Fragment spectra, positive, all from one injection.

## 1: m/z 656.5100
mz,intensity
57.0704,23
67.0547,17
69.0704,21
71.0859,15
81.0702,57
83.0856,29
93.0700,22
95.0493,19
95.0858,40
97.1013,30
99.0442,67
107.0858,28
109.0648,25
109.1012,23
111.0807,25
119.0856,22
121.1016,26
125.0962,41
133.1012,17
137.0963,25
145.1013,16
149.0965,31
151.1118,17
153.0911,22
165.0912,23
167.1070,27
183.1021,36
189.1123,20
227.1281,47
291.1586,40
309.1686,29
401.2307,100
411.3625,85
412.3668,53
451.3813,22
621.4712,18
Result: The ion is C37H70NO8+. Likely class: Fatty Acyls. This scan alone may not settle the call. RT 6.5 min.
Peak assignments: 57.0704 C4H9+; 67.0547 C5H7+; 69.0704 C5H9+; 71.0859 C5H11+; 81.0702 C6H9+; 83.0856 C6H11+; 93.0700 C7H9+; 95.0493 C6H7O+; 95.0858 C7H11+; 97.1013 C7H13+; 99.0442 C5H7O2+; 107.0858 C8H11+; 109.0648 C7H9O+; 109.1012 C8H13+; 111.0807 C7H11O+; 119.0856 C9H11+; 137.0963 C9H13O+; 145.1013 C11H13+; 149.0965 C10H13O+; 151.1118 C10H15O+; 153.0911 C9H13O2+; 165.0912 C10H13O2+; 167.1070 C10H15O2+; 183.1021 C10H15O3+; 189.1123 C9H17O4+; 227.1281 C12H19O4+; 291.1586 C17H23O4+; 309.1686 C17H25O5+; 451.3813 C28H51O4+; 621.4712 C37H65O7+ (H2O + NH3 lost)

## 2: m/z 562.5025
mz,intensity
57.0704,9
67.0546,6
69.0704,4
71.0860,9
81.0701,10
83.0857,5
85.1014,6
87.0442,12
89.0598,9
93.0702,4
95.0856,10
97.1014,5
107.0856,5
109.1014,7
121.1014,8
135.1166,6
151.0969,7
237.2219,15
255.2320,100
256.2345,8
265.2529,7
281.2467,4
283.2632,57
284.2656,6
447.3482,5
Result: Tentative composition C32H68NO6+. RT 6.5 min.
Peak assignments: 57.0704 C4H9+; 67.0546 C5H7+; 71.0860 C5H11+; 81.0701 C6H9+; 83.0857 C6H11+; 85.1014 C6H13+; 87.0442 C4H7O2+; 93.0702 C7H9+; 95.0856 C7H11+; 97.1014 C7H13+; 107.0856 C8H11+; 109.1014 C8H13+; 135.1166 C10H15+; 151.0969 C6H15O4+; 237.2219 C16H29O+; 255.2320 C16H31O2+; 265.2529 C18H33O+; 281.2467 C18H33O2+; 283.2632 C18H35O2+

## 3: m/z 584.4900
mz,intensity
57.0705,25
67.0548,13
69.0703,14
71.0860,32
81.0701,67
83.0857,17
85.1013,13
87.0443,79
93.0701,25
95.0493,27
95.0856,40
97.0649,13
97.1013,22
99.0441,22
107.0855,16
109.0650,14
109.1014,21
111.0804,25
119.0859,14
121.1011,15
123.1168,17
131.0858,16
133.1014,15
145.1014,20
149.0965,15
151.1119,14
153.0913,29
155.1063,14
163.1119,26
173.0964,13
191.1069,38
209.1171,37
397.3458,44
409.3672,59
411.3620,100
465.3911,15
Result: Tentative composition C34H66NO6+. RT 6.5 min.
Peak assignments: 57.0705 C4H9+; 67.0548 C5H7+; 69.0703 C5H9+; 71.0860 C5H11+; 81.0701 C6H9+; 83.0857 C6H11+; 85.1013 C6H13+; 87.0443 C4H7O2+; 93.0701 C7H9+; 95.0493 C6H7O+; 95.0856 C7H11+; 97.0649 C6H9O+; 97.1013 C7H13+; 99.0441 C5H7O2+; 107.0855 C8H11+; 109.0650 C7H9O+; 109.1014 C8H13+; 111.0804 C7H11O+; 119.0859 C9H11+; 123.1168 C9H15+; 131.0858 C10H11+; 145.1014 C11H13+; 149.0965 C10H13O+; 151.1119 C10H15O+; 153.0913 C9H13O2+; 155.1063 C9H15O2+; 163.1119 C11H15O+; 173.0964 C12H13O+; 191.1069 C12H15O2+; 209.1171 C12H17O3+; 409.3672 C26H49O3+

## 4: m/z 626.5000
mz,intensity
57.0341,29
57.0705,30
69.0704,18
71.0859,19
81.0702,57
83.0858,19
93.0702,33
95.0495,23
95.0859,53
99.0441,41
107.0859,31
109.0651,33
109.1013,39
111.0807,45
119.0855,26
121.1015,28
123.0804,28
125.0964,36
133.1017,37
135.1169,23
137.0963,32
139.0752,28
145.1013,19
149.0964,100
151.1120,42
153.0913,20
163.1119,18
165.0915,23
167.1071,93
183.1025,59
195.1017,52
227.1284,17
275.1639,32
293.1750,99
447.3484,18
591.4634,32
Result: Tentative composition C36H68NO7+. RT 6.5 min.
Peak assignments: 57.0341 C3H5O+; 57.0705 C4H9+; 69.0704 C5H9+; 71.0859 C5H11+; 81.0702 C6H9+; 83.0858 C6H11+; 93.0702 C7H9+; 95.0495 C6H7O+; 95.0859 C7H11+; 99.0441 C5H7O2+; 107.0859 C8H11+; 109.0651 C7H9O+; 109.1013 C8H13+; 111.0807 C7H11O+; 119.0855 C9H11+; 135.1169 C10H15+; 137.0963 C9H13O+; 139.0752 C8H11O2+; 145.1013 C11H13+; 149.0964 C10H13O+; 151.1120 C10H15O+; 153.0913 C9H13O2+; 163.1119 C11H15O+; 165.0915 C10H13O2+; 167.1071 C10H15O2+; 183.1025 C10H15O3+; 195.1017 C11H15O3+; 227.1284 C12H19O4+; 275.1639 C17H23O3+; 293.1750 C17H25O4+; 591.4634 C36H63O6+ (H2O + NH3 lost)

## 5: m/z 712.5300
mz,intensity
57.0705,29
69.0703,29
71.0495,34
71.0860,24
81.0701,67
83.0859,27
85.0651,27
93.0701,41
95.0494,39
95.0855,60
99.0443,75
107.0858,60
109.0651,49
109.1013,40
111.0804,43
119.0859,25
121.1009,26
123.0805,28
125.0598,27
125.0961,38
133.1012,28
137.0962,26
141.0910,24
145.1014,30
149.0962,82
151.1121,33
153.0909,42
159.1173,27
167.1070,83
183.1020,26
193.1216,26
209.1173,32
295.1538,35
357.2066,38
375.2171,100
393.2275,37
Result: Low-mass fragments fit 159.1173 C12H15+, 151.1121 C10H15O+, 145.1014 C11H13+, 119.0859 C9H11+, 109.1013 C8H13+, 109.0651 C7H9O+, 107.0858 C8H11+, 99.0443 C5H7O2+, 95.0855 C7H11+, 95.0494 C6H7O+, 93.0701 C7H9+, 85.0651 C5H9O+, 83.0859 C6H11+, 81.0701 C6H9+, 71.0860 C5H11+, 71.0495 C4H7O+, 69.0703 C5H9+, 57.0705 C4H9+. Candidate ion formulas, none certain: C40H75NO7P+, score 0.36. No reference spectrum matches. RT 6.4 min.

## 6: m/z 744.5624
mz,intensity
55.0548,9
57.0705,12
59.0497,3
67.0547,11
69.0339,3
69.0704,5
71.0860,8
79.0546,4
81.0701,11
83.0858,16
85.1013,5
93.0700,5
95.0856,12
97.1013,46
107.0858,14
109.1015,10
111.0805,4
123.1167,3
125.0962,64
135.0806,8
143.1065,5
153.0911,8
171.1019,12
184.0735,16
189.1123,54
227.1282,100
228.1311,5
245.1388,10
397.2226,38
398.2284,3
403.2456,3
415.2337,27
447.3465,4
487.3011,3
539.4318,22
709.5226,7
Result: Tentative composition C41H78NO10+. RT 6.4 min.
Peak assignments: 55.0548 C4H7+; 57.0705 C4H9+; 67.0547 C5H7+; 69.0704 C5H9+; 71.0860 C5H11+; 81.0701 C6H9+; 83.0858 C6H11+; 85.1013 C6H13+; 93.0700 C7H9+; 95.0856 C7H11+; 97.1013 C7H13+; 107.0858 C8H11+; 109.1015 C8H13+; 111.0805 C7H11O+; 143.1065 C8H15O2+; 153.0911 C9H13O2+; 171.1019 C9H15O3+; 184.0735 C9H12O4+•; 189.1123 C9H17O4+; 227.1282 C12H19O4+; 245.1388 C12H21O5+; 397.2226 C21H33O7+; 415.2337 C21H35O8+; 539.4318 C32H59O6+; 709.5226 C41H73O9+ (H2O + NH3 lost)

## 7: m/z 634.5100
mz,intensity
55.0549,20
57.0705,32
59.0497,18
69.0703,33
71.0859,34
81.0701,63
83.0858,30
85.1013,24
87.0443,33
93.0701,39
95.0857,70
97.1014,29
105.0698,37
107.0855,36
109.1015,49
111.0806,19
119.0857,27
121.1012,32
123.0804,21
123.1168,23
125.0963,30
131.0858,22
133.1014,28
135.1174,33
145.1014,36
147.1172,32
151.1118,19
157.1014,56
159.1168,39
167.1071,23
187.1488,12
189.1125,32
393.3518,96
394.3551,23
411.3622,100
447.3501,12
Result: Low-mass fragments fit 159.1168 C12H15+, 157.1014 C12H13+, 147.1172 C11H15+, 145.1014 C11H13+, 135.1174 C10H15+, 131.0858 C10H11+, 123.1168 C9H15+, 119.0857 C9H11+, 111.0806 C7H11O+, 109.1015 C8H13+, 107.0855 C8H11+, 105.0698 C8H9+, 97.1014 C7H13+, 95.0857 C7H11+, 93.0701 C7H9+, 87.0443 C4H7O2+, 85.1013 C6H13+, 83.0858 C6H11+, 81.0701 C6H9+, 71.0859 C5H11+, 69.0703 C5H9+, 59.0497 C3H7O+, 57.0705 C4H9+, 55.0549 C4H7+. No confident formula. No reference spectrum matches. RT 6.4 min.

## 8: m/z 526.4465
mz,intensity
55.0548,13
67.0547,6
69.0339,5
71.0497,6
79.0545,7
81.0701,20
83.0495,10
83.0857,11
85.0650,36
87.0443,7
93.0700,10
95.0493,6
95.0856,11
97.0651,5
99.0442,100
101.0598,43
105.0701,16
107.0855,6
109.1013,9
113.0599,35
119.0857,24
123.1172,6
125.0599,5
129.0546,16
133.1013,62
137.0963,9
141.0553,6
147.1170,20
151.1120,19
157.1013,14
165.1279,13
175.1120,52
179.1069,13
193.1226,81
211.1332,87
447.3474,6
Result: Candidate ion formulas, none certain: C31H60NO5+, score 0.88. Assuming C31H60NO5+: fragment formulas: 211.1332 C12H19O3+, 193.1226 C12H17O2+, 179.1069 C11H15O2+, 175.1120 C12H15O+, 165.1279 C11H17O+, 157.1013 C12H13+, 151.1120 C10H15O+, 147.1170 C11H15+, 141.0553 C7H9O3+, 137.0963 C9H13O+, 129.0546 C6H9O3+, 125.0599 C7H9O2+, 123.1172 C9H15+, 119.0857 C9H11+, 113.0599 C6H9O2+, 109.1013 C8H13+, 107.0855 C8H11+, 105.0701 C8H9+, 101.0598 C5H9O2+, 99.0442 C5H7O2+, 97.0651 C6H9O+, 95.0856 C7H11+, 95.0493 C6H7O+, 93.0700 C7H9+, 87.0443 C4H7O2+, 85.0650 C5H9O+, 83.0857 C6H11+, 83.0495 C5H7O+, 81.0701 C6H9+, 79.0545 C6H7+, 71.0497 C4H7O+, 69.0339 C4H5O+, 67.0547 C5H7+, 55.0548 C4H7+. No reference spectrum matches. RT 6.5 min.

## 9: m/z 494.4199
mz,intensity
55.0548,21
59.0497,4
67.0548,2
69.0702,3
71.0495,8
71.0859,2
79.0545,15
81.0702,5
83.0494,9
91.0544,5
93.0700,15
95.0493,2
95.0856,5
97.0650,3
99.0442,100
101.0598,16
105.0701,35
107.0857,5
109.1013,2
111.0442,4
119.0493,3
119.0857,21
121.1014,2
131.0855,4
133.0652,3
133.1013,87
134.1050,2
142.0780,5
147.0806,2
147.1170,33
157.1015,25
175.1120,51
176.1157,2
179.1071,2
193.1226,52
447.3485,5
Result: C30H56NO4+; most likely C30H52O4 as [M+NH4]+. No structure assigned. RT 6.5 min.
Peak assignments: 55.0548 C4H7+; 59.0497 C3H7O+; 71.0495 C4H7O+; 79.0545 C6H7+; 81.0702 C6H9+; 83.0494 C5H7O+; 91.0544 C7H7+; 93.0700 C7H9+; 95.0856 C7H11+; 99.0442 C5H7O2+; 101.0598 C5H9O2+; 105.0701 C8H9+; 107.0857 C8H11+; 111.0442 C6H7O2+; 119.0857 C9H11+; 147.1170 C11H15+; 157.1015 C12H13+; 175.1120 C12H15O+; 193.1226 C12H17O2+

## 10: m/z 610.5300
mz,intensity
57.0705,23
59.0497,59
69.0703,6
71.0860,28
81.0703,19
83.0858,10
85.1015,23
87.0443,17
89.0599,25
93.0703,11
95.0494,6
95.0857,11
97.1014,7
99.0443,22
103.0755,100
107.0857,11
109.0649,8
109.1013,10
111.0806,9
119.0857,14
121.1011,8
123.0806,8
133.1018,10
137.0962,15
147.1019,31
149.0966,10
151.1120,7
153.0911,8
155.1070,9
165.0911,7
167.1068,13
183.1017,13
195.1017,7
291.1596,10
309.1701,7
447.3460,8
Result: Low-mass fragments fit 155.1070 C9H15O2+, 151.1120 C10H15O+, 149.0966 C10H13O+, 147.1019 C7H15O3+, 119.0857 C9H11+, 111.0806 C7H11O+, 109.1013 C8H13+, 109.0649 C7H9O+, 107.0857 C8H11+, 103.0755 C5H11O2+, 99.0443 C5H7O2+, 97.1014 C7H13+, 95.0857 C7H11+, 95.0494 C6H7O+, 93.0703 C7H9+, 89.0599 C4H9O2+, 87.0443 C4H7O2+, 85.1015 C6H13+, 83.0858 C6H11+, 81.0703 C6H9+, 71.0860 C5H11+, 69.0703 C5H9+, 59.0497 C3H7O+, 57.0705 C4H9+. No confident formula. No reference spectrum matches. RT 6.5 min.

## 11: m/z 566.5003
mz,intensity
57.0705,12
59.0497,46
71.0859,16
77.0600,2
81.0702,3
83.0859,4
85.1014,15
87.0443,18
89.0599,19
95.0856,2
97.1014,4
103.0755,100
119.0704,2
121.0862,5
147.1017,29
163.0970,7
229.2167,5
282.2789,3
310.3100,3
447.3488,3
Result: Tentative composition C31H68NO7+. RT 6.5 min.
Chance of each structure for C31H64O7 [M+NH4]+: CCCCCCCCCCCCCCCCCCOCCOCCOCCOCCOCCOCCOC 0.28; something else 0.72
Peak assignments: 57.0705 C4H9+; 59.0497 C3H7O+; 71.0859 C5H11+; 85.1014 C6H13+; 87.0443 C4H7O2+; 103.0755 C5H11O2+; 147.1017 C7H15O3+; 163.0970 C7H15O4+; 229.2167 C14H29O2+

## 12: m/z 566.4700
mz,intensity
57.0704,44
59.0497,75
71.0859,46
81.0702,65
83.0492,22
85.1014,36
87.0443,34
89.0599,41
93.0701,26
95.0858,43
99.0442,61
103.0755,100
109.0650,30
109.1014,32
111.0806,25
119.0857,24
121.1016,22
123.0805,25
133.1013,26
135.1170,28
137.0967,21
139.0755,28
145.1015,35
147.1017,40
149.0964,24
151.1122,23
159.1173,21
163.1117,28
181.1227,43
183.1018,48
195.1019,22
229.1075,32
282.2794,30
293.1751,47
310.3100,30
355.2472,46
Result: Low-mass fragments fit 159.1173 C12H15+, 151.1122 C10H15O+, 149.0964 C10H13O+, 145.1015 C11H13+, 137.0967 C9H13O+, 135.1170 C10H15+, 119.0857 C9H11+, 111.0806 C7H11O+, 109.1014 C8H13+, 109.0650 C7H9O+, 95.0858 C7H11+, 93.0701 C7H9+, 89.0599 C4H9O2+, 87.0443 C4H7O2+, 85.1014 C6H13+, 81.0702 C6H9+, 71.0859 C5H11+, 59.0497 C3H7O+, 57.0704 C4H9+. No confident formula. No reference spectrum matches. RT 6.4 min.

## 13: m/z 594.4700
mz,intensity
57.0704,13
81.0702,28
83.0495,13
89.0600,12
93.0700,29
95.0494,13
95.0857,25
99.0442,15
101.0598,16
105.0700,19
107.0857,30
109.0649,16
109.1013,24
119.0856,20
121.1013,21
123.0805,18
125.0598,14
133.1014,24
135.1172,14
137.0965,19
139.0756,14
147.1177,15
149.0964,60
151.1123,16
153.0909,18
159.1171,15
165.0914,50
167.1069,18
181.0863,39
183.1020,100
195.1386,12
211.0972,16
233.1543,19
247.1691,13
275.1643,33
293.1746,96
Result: C35H64NO6+; most likely C35H60O6 as [M+NH4]+. No structure assigned. This scan alone may not settle the call. RT 6.5 min.
Peak assignments: 57.0704 C4H9+; 81.0702 C6H9+; 83.0495 C5H7O+; 93.0700 C7H9+; 95.0494 C6H7O+; 95.0857 C7H11+; 99.0442 C5H7O2+; 101.0598 C5H9O2+; 105.0700 C8H9+; 107.0857 C8H11+; 109.0649 C7H9O+; 109.1013 C8H13+; 119.0856 C9H11+; 125.0598 C7H9O2+; 135.1172 C10H15+; 137.0965 C9H13O+; 139.0756 C8H11O2+; 147.1177 C11H15+; 149.0964 C10H13O+; 151.1123 C10H15O+; 153.0909 C9H13O2+; 159.1171 C12H15+; 165.0914 C10H13O2+; 167.1069 C10H15O2+; 181.0863 C10H13O3+; 183.1020 C10H15O3+; 195.1386 C12H19O2+; 211.0972 C11H15O4+; 233.1543 C15H21O2+; 247.1691 C16H23O2+; 275.1643 C17H23O3+; 293.1746 C17H25O4+

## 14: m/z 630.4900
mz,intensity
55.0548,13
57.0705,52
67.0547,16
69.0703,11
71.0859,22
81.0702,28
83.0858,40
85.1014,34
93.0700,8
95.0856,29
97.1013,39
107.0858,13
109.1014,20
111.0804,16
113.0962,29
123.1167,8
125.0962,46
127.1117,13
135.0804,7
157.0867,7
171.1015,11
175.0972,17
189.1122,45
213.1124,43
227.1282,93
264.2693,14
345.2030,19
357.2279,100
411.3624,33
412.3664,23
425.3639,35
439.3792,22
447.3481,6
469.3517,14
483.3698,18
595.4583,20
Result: Low-mass fragments fit 157.0867 C8H13O3+, 123.1167 C9H15+, 109.1014 C8H13+, 107.0858 C8H11+, 97.1013 C7H13+, 95.0856 C7H11+, 93.0700 C7H9+, 85.1014 C6H13+, 83.0858 C6H11+, 81.0702 C6H9+, 71.0859 C5H11+, 69.0703 C5H9+, 67.0547 C5H7+, 57.0705 C4H9+, 55.0548 C4H7+. No confident formula. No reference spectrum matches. RT 6.5 min.

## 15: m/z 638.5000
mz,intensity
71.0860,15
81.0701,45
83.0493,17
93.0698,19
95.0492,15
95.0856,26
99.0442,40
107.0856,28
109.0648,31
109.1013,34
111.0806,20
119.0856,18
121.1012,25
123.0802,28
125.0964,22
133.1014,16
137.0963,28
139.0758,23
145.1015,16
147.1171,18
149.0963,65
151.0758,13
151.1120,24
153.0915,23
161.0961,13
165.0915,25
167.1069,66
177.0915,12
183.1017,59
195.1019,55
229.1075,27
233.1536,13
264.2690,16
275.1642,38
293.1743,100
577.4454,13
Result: Tentative composition C37H68NO7+. RT 6.4 min.
Peak assignments: 71.0860 C5H11+; 81.0701 C6H9+; 83.0493 C5H7O+; 93.0698 C7H9+; 95.0492 C6H7O+; 95.0856 C7H11+; 99.0442 C5H7O2+; 107.0856 C8H11+; 109.0648 C7H9O+; 109.1013 C8H13+; 111.0806 C7H11O+; 119.0856 C9H11+; 137.0963 C9H13O+; 139.0758 C8H11O2+; 145.1015 C11H13+; 147.1171 C11H15+; 149.0963 C10H13O+; 151.0758 C9H11O2+; 151.1120 C10H15O+; 153.0915 C9H13O2+; 161.0961 C11H13O+; 165.0915 C10H13O2+; 167.1069 C10H15O2+; 177.0915 C11H13O2+; 183.1017 C10H15O3+; 195.1019 C11H15O3+; 229.1075 C11H17O5+; 233.1536 C15H21O2+; 264.2690 C18H34N+; 275.1642 C17H23O3+; 293.1743 C17H25O4+; 577.4454 C35H61O6+ (C2H7NO lost)

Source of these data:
Sample origin: Homo sapiens
Acquired on: Q Exactive
Method: C18 positive ESI, Q Exactive
Material: oral cavity
Clinical group: healthy
Extract: ethanol-water (9:1)
Data set: Amerindians UrbanizationGradient
